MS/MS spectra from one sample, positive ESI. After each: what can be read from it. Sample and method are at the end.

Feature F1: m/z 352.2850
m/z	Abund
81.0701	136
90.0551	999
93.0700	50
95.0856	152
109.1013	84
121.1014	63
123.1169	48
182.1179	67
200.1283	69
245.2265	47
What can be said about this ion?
Tentatively the lipid FA 18:2 amide of alanine (C21H37NO3, [M+H]+). Elutes at 329 s.
Peaks:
- 81.0701 C6H9+
- 90.0551 C3H8NO2+
- 93.0700 C7H9+
- 95.0856 C7H11+
- 109.1013 C8H13+
- 121.1014 C9H13+
- 123.1169 C9H15+
- 182.1179 C10H16NO2+
- 200.1283 C10H18NO3+
- 245.2265 C18H29+

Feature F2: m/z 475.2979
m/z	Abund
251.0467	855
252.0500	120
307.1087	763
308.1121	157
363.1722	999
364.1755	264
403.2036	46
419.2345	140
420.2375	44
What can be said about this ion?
Ion C28H44O4P+, likely [M+H]+ of C28H43O4P; structure open. Likely class: Organic phosphoric acids and derivatives. Elutes at 347 s.
Peaks:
- 251.0467 C12H12O4P+
- 307.1087 C16H20O4P+
- 363.1722 C20H28O4P+
- 403.2036 C23H32O4P+
- 419.2345 C24H36O4P+
Ranked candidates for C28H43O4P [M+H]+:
- bis(2,4-ditert-butylphenyl) hydrogen phosphate, CC(C)(C)c1ccc(OP(=O)(O)Oc2ccc(C(C)(C)C)cc2C(C)(C)C)c(C(C)(C)C)c1: 30%
- bis(2,6-ditert-butylphenyl) hydrogen phosphate, CC(C)(C)c1cccc(C(C)(C)C)c1OP(=O)(O)Oc1c(C(C)(C)C)cccc1C(C)(C)C: 7%
- CC(C)(C)CC(C)(C)c1ccc(OP(=O)(O)Oc2ccc(C(C)(C)CC(C)(C)C)cc2)cc1: 4%
- bis(3,5-ditert-butylphenyl) hydrogen phosphate, CC(C)(C)c1cc(OP(=O)(O)Oc2cc(C(C)(C)C)cc(C(C)(C)C)c2)cc(C(C)(C)C)c1: 3%
- not listed: 56%

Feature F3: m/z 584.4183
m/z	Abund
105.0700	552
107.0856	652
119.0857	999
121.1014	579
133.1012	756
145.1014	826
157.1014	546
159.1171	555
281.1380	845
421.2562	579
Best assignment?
Ion formula probably C32H58NO8+. Another ion of the same compound would help confirm this. Elutes at 342 s.
Peaks:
- 105.0700 C8H9+
- 107.0856 C8H11+
- 119.0857 C9H11+
- 121.1014 C9H13+
- 133.1012 C10H13+
- 145.1014 C11H13+
- 157.1014 C12H13+
- 159.1171 C12H15+
- 281.1380 C15H21O5+

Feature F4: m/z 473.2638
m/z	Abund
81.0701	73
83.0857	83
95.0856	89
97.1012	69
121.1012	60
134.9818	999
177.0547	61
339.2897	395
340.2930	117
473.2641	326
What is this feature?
[M+Na]+ of C22H43O7P; a weak lead is CCCCCCCCC=CCCCCCCCC(=O)OCC(O)COP(=O)(O)OC or something close to it. Likely class: Glycerophospholipids. Elutes at 328 s.
Peaks:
- 81.0701 C6H9+
- 83.0857 C6H11+
- 95.0856 C7H11+
- 97.1012 C7H13+
- 121.1012 C9H13+
- 134.9818 CH5NaO4P+
- 177.0547 C10H9O3+
- 339.2897 C21H39O3+
- 473.2641 C22H43NaO7P+ (precursor)
Ranked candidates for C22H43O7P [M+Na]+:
- CCCCCCCCC=CCCCCCCCC(=O)OCC(O)COP(=O)(O)OC: 36%
- CCCCCCCCC=CCCCCCCCC(=O)OC(CO)COP(=O)(O)OC: 16%
- not listed: 48%

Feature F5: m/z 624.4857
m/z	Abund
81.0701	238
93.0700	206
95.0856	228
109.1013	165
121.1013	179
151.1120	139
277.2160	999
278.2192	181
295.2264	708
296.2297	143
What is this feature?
Ion formula probably C36H66NO7+. Elutes at 344 s.
Peaks:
- 81.0701 C6H9+
- 93.0700 C7H9+
- 95.0856 C7H11+
- 109.1013 C8H13+
- 121.1013 C9H13+
- 151.1120 C10H15O+
- 277.2160 C18H29O2+
- 295.2264 C18H31O3+

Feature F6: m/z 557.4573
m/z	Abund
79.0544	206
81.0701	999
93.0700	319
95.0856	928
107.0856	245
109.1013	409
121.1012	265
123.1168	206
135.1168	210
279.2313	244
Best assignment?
Ion formula probably C36H61O4+. Elutes at 348 s.
Peaks:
- 79.0544 C6H7+
- 81.0701 C6H9+
- 93.0700 C7H9+
- 95.0856 C7H11+
- 107.0856 C8H11+
- 109.1013 C8H13+
- 121.1012 C9H13+
- 123.1168 C9H15+
- 135.1168 C10H15+
- 279.2313 C18H31O2+

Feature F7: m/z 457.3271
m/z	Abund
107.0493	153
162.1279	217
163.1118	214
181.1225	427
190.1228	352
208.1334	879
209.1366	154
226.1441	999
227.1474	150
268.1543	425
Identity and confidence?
Ion formula probably C24H45N2O6+. Another ion of the same compound would help confirm this. Elutes at 329 s.
Peaks:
- 107.0493 C7H7O+
- 162.1279 C11H16N+
- 163.1118 C11H15O+
- 181.1225 C11H17O2+
- 190.1228 C12H16NO+
- 208.1334 C12H18NO2+
- 226.1441 C12H20NO3+
- 268.1543 C14H22NO4+

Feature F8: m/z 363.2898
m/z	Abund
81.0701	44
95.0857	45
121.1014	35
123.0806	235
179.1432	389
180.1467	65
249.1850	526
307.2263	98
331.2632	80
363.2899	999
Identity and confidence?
[M+H]+ of C23H38O3; a weak lead is methyl 11-(3,4-dimethyl-5-pentylfuran-2-yl)undec-10-enoate, CCCCCc1oc(C=CCCCCCCCCC(=O)OC)c(C)c1C or something close to it. Elutes at 341 s.
Peaks:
- 81.0701 C6H9+
- 95.0857 C7H11+
- 121.1014 C9H13+
- 123.0806 C8H11O+
- 179.1432 C12H19O+
- 249.1850 C16H25O2+
- 307.2263 C19H31O3+
- 331.2632 C22H35O2+
- 363.2899 C23H39O3+ (precursor)
Ranked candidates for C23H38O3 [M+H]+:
- methyl 11-(3,4-dimethyl-5-pentylfuran-2-yl)undec-10-enoate, CCCCCc1oc(C=CCCCCCCCCC(=O)OC)c(C)c1C: 54%
- not listed: 46%

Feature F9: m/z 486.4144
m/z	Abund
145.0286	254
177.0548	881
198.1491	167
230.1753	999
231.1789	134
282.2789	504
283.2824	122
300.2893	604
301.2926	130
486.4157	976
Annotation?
Tentatively the lipid Cer 28:1;O4 (C28H55NO5, [M+H]+). Elutes at 341 s.
Peaks:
- 198.1491 C11H20NO2+
- 230.1753 C12H24NO3+
- 282.2789 C18H36NO+
- 300.2893 C18H38NO2+
- 486.4157 C28H56NO5+ (precursor)

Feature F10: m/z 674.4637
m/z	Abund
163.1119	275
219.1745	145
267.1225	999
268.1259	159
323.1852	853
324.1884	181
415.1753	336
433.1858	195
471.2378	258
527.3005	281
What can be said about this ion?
Likely CC(C)(C)c1cc(CCC(=O)OCC(CO)(CO)COC(=O)CCc2cc(C(C)(C)C)c(O)c(C(C)(C)C)c2)cc(C(C)(C)C)c1O (C39H60O8, [M+NH4]+). Likely class: Benzene and substituted derivatives. Elutes at 337 s.
Peaks:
- 163.1119 C11H15O+
- 219.1745 C15H23O+
- 267.1225 C14H19O5+
- 323.1852 C18H27O5+
- 433.1858 C23H29O8+
Ranked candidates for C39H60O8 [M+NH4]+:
- CC(C)(C)c1cc(CCC(=O)OCC(CO)(CO)COC(=O)CCc2cc(C(C)(C)C)c(O)c(C(C)(C)C)c2)cc(C(C)(C)C)c1O: 76%
- not listed: 24%

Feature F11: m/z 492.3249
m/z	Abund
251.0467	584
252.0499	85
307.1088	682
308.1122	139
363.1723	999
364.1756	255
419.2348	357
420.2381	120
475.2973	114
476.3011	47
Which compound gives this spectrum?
[M+NH4]+ of C28H43O4P; best candidate, uncertain: bis(2,4-ditert-butylphenyl) hydrogen phosphate, CC(C)(C)c1ccc(OP(=O)(O)Oc2ccc(C(C)(C)C)cc2C(C)(C)C)c(C(C)(C)C)c1. Elutes at 345 s.
Peaks:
- 251.0467 C12H12O4P+
- 307.1088 C16H20O4P+
- 363.1723 C20H28O4P+
- 419.2348 C24H36O4P+
- 475.2973 C28H44O4P+
Ranked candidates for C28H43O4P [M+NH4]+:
- bis(2,4-ditert-butylphenyl) hydrogen phosphate, CC(C)(C)c1ccc(OP(=O)(O)Oc2ccc(C(C)(C)C)cc2C(C)(C)C)c(C(C)(C)C)c1: 64%
- bis(2,6-ditert-butylphenyl) hydrogen phosphate, CC(C)(C)c1cccc(C(C)(C)C)c1OP(=O)(O)Oc1c(C(C)(C)C)cccc1C(C)(C)C: 4%
- bis(3,5-ditert-butylphenyl) hydrogen phosphate, CC(C)(C)c1cc(OP(=O)(O)Oc2cc(C(C)(C)C)cc(C(C)(C)C)c2)cc(C(C)(C)C)c1: 3%
- not listed: 29%

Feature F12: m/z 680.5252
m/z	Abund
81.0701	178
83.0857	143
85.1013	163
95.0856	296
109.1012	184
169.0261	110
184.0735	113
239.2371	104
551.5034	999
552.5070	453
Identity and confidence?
[M+NH4]+ of C36H71O8P; a weak lead is CCCCCCCCCCCCCCCC(=O)OCC(COP(=O)(O)OC)OC(=O)CCCCCCCCCCCCCCC or something close to it. Elutes at 340 s.
Peaks:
- 81.0701 C6H9+
- 83.0857 C6H11+
- 85.1013 C6H13+
- 95.0856 C7H11+
- 109.1012 C8H13+
- 169.0261 C4H10O5P+
- 184.0735 C5H15NO4P+
- 239.2371 C16H31O+
- 551.5034 C35H67O4+
Ranked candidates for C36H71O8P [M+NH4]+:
- CCCCCCCCCCCCCCCC(=O)OCC(COP(=O)(O)OC)OC(=O)CCCCCCCCCCCCCCC: 50%
- CCCCCCCCCCCCCCCCC(=O)OC(COC(=O)CCCCCCCCCCCCCC)COP(=O)(O)OC: 3%
- not listed: 47%

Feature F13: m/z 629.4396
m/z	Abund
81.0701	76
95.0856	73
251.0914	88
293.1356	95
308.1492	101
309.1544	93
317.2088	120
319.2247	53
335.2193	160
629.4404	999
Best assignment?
Ion formula probably C36H62NaO7+. Elutes at 343 s.
Peaks:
- 81.0701 C6H9+
- 95.0856 C7H11+
- 251.0914 C13H15O5+
- 293.1356 C14H22NaO5+
- 317.2088 C18H30NaO3+
- 319.2247 C18H32NaO3+
- 335.2193 C18H32NaO4+
- 629.4404 C36H62NaO7+ (precursor)

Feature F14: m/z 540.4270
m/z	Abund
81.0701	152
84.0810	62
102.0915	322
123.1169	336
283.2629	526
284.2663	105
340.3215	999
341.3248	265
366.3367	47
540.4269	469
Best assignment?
Ion C31H58NO6+, likely [M+H]+ of C31H57NO6; structure open. Likely class: Fatty Acyls. Elutes at 334 s.
Peaks:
- 81.0701 C6H9+
- 84.0810 C5H10N+
- 102.0915 C5H12NO+
- 123.1169 C9H15+
- 283.2629 C18H35O2+
- 340.3215 C21H42NO2+
- 366.3367 C23H44NO2+
- 540.4269 C31H58NO6+ (precursor)
Ranked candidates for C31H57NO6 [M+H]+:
- CCCCCCCCCCCCCCCC(=O)OCCN1C(C)(C)CC(OC(=O)CCC(=O)O)CC1(C)C (in silico): 23%
- not listed: 77%

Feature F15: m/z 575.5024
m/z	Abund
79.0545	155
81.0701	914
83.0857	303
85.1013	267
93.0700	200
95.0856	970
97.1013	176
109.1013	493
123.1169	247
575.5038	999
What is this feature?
Ranked ion formulas (unconfirmed): C37H67O4+ 0.78. Under C37H67O4+: fragment formulas: 123.1169 C9H15+, 109.1013 C8H13+, 97.1013 C7H13+, 95.0856 C7H11+, 93.0700 C7H9+, 85.1013 C6H13+, 83.0857 C6H11+, 81.0701 C6H9+, 79.0545 C6H7+. Elutes at 341 s.

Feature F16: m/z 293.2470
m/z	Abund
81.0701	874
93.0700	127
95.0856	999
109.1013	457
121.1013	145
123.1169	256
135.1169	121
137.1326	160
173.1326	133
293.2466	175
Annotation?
Tentatively the lipid FA 18:3 methyl ester (C19H32O2, [M+H]+). Elutes at 331 s.
Peaks:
- 81.0701 C6H9+
- 93.0700 C7H9+
- 95.0856 C7H11+
- 109.1013 C8H13+
- 121.1013 C9H13+
- 123.1169 C9H15+
- 135.1169 C10H15+
- 137.1326 C10H17+
- 293.2466 C19H33O2+ (precursor)

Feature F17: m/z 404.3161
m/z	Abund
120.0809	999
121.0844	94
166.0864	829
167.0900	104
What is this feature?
Likely Phe-C16:0, CCCCCCCCCCCCCCCC(=O)NC(Cc1ccccc1)C(=O)O or a close isomer (C25H41NO3, [M+H]+). Likely class: Carboxylic acids and derivatives. Elutes at 344 s.
Peaks:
- 120.0809 C8H10N+
- 166.0864 C9H12NO2+
Ranked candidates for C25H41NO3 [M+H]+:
- Phe-C16:0, CCCCCCCCCCCCCCCC(=O)NC(Cc1ccccc1)C(=O)O: 89%
- not listed: 11%

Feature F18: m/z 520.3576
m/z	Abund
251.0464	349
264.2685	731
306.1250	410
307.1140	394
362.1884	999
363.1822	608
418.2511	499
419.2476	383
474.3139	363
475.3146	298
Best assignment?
Losses from the precursor: C2H6O to 474.3139. Elutes at 345 s.

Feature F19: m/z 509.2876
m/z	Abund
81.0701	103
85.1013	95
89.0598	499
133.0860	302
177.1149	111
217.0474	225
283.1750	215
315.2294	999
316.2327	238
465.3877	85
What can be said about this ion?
Ion C29H42NaO6+, likely [M+Na]+ of C29H42O6; structure open. Elutes at 343 s.
Peaks:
- 81.0701 C6H9+
- 85.1013 C6H13+
- 217.0474 C10H10NaO4+
- 315.2294 C19H32NaO2+

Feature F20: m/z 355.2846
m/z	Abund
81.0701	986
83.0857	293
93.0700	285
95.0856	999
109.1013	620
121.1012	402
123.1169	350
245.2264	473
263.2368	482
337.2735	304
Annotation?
Ion C21H39O4+, likely [M+H]+ of C21H38O4; structure open. Elutes at 332 s.
Peaks:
- 81.0701 C6H9+
- 83.0857 C6H11+
- 93.0700 C7H9+
- 95.0856 C7H11+
- 109.1013 C8H13+
- 121.1012 C9H13+
- 123.1169 C9H15+
- 245.2264 C18H29+
- 263.2368 C18H31O+
- 337.2735 C21H37O3+

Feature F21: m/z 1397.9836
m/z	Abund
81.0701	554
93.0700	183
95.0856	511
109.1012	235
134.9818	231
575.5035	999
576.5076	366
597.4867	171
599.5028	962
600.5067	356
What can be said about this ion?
Small ions: 109.1012 C8H13+, 95.0856 C7H11+, 93.0700 C7H9+, 81.0701 C6H9+. Elutes at 349 s.

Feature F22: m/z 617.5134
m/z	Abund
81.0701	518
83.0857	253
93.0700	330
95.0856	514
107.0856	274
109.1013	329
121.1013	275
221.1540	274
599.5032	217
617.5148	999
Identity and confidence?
Ion formula probably C39H69O5+. Elutes at 337 s.
Peaks:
- 81.0701 C6H9+
- 83.0857 C6H11+
- 93.0700 C7H9+
- 95.0856 C7H11+
- 107.0856 C8H11+
- 109.1013 C8H13+
- 121.1013 C9H13+
- 221.1540 C14H21O2+
- 599.5032 C39H67O4+
- 617.5148 C39H69O5+ (precursor)

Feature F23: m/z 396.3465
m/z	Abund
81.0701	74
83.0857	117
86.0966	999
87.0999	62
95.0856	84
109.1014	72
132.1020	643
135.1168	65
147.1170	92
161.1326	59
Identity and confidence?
Ion C24H46NO3+, likely [M+H]+ of C24H45NO3; structure open. Likely class: Carboxylic acids and derivatives. Elutes at 346 s.
Peaks:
- 81.0701 C6H9+
- 83.0857 C6H11+
- 86.0966 C5H12N+
- 95.0856 C7H11+
- 109.1014 C8H13+
- 132.1020 C6H14NO2+
- 135.1168 C10H15+
- 147.1170 C11H15+
- 161.1326 C12H17+

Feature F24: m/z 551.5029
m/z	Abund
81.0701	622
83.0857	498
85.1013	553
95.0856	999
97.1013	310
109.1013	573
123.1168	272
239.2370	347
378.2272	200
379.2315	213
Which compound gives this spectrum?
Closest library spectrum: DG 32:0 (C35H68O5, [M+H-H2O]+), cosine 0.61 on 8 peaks; too weak to name it. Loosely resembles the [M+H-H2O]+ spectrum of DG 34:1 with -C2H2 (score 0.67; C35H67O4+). Ranked ion formulas (unconfirmed): C35H67O4+ 0.36. Small ions: 123.1168 C9H15+, 109.1013 C8H13+, 97.1013 C7H13+, 95.0856 C7H11+, 85.1013 C6H13+, 83.0857 C6H11+, 81.0701 C6H9+. Elutes at 346 s.

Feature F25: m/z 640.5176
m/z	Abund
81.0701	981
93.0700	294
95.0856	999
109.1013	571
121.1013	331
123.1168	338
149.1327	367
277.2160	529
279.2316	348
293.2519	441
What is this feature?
Ranked ion formulas (unconfirmed): C37H70NO7+ 0.13. Small ions: 149.1327 C11H17+, 123.1168 C9H15+, 121.1013 C9H13+, 109.1013 C8H13+, 95.0856 C7H11+, 93.0700 C7H9+, 81.0701 C6H9+. Elutes at 348 s.

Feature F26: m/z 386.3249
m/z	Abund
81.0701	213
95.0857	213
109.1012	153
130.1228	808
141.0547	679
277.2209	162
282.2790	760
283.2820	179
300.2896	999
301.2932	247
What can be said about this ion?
Ion formula probably C22H44NO4+. This scan alone may not settle the call. Elutes at 336 s.
Peaks:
- 81.0701 C6H9+
- 95.0857 C7H11+
- 109.1012 C8H13+
- 130.1228 C7H16NO+
- 141.0547 C7H9O3+
- 282.2790 C18H36NO+
- 300.2896 C18H38NO2+

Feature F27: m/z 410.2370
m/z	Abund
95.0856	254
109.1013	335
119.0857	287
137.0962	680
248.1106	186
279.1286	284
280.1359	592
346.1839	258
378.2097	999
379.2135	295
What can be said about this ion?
Ion C22H36NO4S+, likely [M+H]+ of C22H35NO4S; structure open. Elutes at 330 s.
Peaks:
- 95.0856 C7H11+
- 109.1013 C8H13+
- 119.0857 C9H11+
- 137.0962 C9H13O+
- 248.1106 C14H18NOS+
- 279.1286 C15H21NO2S+•
- 280.1359 C15H22NO2S+
- 346.1839 C20H28NO2S+
- 378.2097 C21H32NO3S+

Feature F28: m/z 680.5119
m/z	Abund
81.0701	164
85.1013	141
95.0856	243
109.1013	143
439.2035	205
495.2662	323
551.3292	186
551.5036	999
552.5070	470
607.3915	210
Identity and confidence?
Small ions: 109.1013 C8H13+, 95.0856 C7H11+, 85.1013 C6H13+, 81.0701 C6H9+. Elutes at 346 s.

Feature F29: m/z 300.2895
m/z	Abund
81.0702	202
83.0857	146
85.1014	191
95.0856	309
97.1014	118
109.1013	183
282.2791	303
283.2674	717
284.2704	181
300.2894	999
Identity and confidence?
The ion is C18H38NO2+. Elutes at 332 s.
Peaks:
- 81.0702 C6H9+
- 83.0857 C6H11+
- 85.1014 C6H13+
- 95.0856 C7H11+
- 97.1014 C7H13+
- 109.1013 C8H13+
- 282.2791 C18H36NO+
- 300.2894 C18H38NO2+ (precursor)

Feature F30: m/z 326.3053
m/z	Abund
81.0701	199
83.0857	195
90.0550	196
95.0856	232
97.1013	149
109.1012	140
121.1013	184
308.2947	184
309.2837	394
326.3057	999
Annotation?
The ion is C20H40NO2+. Elutes at 335 s.
Peaks:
- 81.0701 C6H9+
- 83.0857 C6H11+
- 90.0550 C3H8NO2+
- 95.0856 C7H11+
- 97.1013 C7H13+
- 109.1012 C8H13+
- 121.1013 C9H13+
- 308.2947 C20H38NO+
- 326.3057 C20H40NO2+ (precursor)

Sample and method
Source: Zea mays
Instrument: Q-Exactive
Preparation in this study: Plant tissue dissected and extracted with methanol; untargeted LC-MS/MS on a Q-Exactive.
Extract: methanol
Material: corn plant tissue
Treatment: untreated control
Dataset: Corn-Bacillus Interaction V
